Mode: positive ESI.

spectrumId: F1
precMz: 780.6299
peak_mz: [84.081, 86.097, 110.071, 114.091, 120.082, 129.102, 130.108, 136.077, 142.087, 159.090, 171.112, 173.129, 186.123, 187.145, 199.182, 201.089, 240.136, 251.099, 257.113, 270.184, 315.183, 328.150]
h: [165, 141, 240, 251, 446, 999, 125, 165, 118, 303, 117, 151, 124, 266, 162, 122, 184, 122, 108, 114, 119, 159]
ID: Small ions: 120.082 C8H10N+, 86.097 C5H12N+, 84.081 C5H10N+. Retention time: 4.6 min.

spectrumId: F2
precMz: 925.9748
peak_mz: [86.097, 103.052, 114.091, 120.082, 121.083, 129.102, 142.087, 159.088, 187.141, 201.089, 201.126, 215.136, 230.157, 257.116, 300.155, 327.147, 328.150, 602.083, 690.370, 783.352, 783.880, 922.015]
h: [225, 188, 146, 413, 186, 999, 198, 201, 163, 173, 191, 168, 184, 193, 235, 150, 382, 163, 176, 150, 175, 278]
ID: Small ions: 120.082 C8H10N+, 86.097 C5H12N+. Retention time: 4.6 min.

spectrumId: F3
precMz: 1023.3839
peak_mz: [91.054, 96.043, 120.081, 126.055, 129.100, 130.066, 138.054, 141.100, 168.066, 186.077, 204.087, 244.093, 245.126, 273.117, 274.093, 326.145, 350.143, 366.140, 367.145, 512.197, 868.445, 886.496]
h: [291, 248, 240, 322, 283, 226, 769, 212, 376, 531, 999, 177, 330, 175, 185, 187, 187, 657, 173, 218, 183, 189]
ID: Best ion formula, uncertain: C40H67N2O28+. Confidence 0.75. Retention time: 4.8 min.
Fragment ions: 91.054 C7H7+ | 96.043 C5H6NO+ | 120.081 C8H10N+ | 126.055 C6H8NO2+ | 130.066 C9H8N+ | 138.054 C7H8NO2+ | 168.066 C8H10NO3+ | 186.077 C8H12NO4+ | 204.087 C8H14NO5+ | 273.117 C9H21O9+ | 274.093 C11H16NO7+ | 326.145 C12H24NO9+ | 366.140 C14H24NO10+

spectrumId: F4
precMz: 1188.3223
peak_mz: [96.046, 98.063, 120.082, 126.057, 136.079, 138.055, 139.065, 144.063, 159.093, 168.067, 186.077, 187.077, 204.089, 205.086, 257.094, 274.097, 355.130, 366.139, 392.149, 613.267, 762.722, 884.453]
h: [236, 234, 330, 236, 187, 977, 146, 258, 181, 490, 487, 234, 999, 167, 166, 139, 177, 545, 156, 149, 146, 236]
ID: Small ions: 126.057 C6H8NO2+, 120.082 C8H10N+. Retention time: 4.9 min.

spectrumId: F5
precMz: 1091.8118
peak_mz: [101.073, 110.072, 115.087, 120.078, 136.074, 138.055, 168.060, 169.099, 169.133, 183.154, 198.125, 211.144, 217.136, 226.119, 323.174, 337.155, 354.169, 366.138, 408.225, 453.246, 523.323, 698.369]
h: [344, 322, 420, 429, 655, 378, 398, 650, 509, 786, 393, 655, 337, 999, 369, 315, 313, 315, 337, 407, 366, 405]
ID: Small ions: 115.087 C5H11N2O+, 101.073 C4H9N2O+. Retention time: 5.0 min.

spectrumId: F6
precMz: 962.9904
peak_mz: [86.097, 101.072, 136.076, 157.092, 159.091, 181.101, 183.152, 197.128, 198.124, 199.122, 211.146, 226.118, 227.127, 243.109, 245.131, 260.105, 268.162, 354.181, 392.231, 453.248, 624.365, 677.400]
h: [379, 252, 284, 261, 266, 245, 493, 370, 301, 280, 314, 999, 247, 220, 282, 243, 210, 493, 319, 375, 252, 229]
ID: Small ions: 101.072 C4H9N2O+, 86.097 C5H12N+. Retention time: 5.0 min.

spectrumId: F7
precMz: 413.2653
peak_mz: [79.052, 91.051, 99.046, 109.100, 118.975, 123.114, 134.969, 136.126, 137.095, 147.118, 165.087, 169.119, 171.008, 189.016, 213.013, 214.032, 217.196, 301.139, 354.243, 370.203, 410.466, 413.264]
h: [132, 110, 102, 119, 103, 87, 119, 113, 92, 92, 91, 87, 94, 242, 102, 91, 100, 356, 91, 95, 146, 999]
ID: Best ion formula, uncertain: C24H38NaO4+. Another ion of the same compound would help confirm this. Confidence 0.75. Retention time: 9.2 min.
Fragment ions: 99.046 C5H7O2+ | 118.975 C4NaO3+ | 134.969 C4NaO4+ | 147.118 C11H15+ | 169.119 C8H18NaO2+ | 189.016 C8H6NaO4+ | 217.196 C16H25+ | 301.139 C16H22NaO4+ | 413.264 C24H38NaO4+ precursor

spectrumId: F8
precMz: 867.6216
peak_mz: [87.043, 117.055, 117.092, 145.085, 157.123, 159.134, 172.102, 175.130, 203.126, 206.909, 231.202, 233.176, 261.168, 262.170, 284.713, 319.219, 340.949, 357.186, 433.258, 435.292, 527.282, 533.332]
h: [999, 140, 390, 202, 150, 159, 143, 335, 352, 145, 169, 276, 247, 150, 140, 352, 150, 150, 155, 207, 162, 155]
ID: Small ions: 117.055 C5H9O3+, 87.043 C4H7O2+. Retention time: 10.1 min.

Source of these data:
Sample origin: Homo sapiens
Acquired on: maXis
Material: breast milk
Method: RPLC positive mode, maXis impact HD
Project: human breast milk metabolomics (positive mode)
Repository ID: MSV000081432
